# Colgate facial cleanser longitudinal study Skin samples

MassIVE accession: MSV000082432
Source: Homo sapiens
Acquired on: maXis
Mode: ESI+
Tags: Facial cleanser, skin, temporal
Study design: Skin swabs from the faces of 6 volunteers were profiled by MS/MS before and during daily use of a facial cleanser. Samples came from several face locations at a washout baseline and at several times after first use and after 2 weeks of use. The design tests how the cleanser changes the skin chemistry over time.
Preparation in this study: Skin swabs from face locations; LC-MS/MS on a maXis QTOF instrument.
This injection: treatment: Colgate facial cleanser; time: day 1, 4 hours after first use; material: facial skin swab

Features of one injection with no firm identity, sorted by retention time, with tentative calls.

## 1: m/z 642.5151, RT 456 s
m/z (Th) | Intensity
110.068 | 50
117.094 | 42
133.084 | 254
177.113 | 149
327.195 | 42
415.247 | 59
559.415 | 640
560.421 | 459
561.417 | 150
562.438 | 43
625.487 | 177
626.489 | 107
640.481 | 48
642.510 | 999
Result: Ion formula probably C33H72NO10+. A better scan would help confirm this. Much of the strong signal is not assigned to this ion.

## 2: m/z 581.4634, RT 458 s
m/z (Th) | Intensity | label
89.060 | 123 | 
133.087 | 516 | 
177.112 | 378 | 
211.241 | 60 | C15H31+
221.137 | 199 | 
255.266 | 64 | C17H35O+
283.173 | 74 | C12H27O7+
299.294 | 212 | C19H39O2+
300.295 | 76 | 
343.319 | 149 | C21H43O3+
371.227 | 426 | C16H35O9+
372.232 | 95 | 
579.408 | 61 | 
581.463 | 999 | precursor
Result: C31H65O9+; most likely C31H64O9 as [M+H]+. No structure assigned. Class: Organooxygen compounds.
Chance of each structure for C31H64O9 [M+H]+: 0.28 CCCCCCCCCCCCCCCOCCOCCOCCOCCOCCOCCOCCOCCO; 0.72 none of these

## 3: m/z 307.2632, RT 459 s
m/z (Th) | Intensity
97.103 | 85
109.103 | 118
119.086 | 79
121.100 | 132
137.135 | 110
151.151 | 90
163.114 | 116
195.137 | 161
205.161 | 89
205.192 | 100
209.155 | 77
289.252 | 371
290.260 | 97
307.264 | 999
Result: Ion formula C20H35O2+; adduct and structure open.
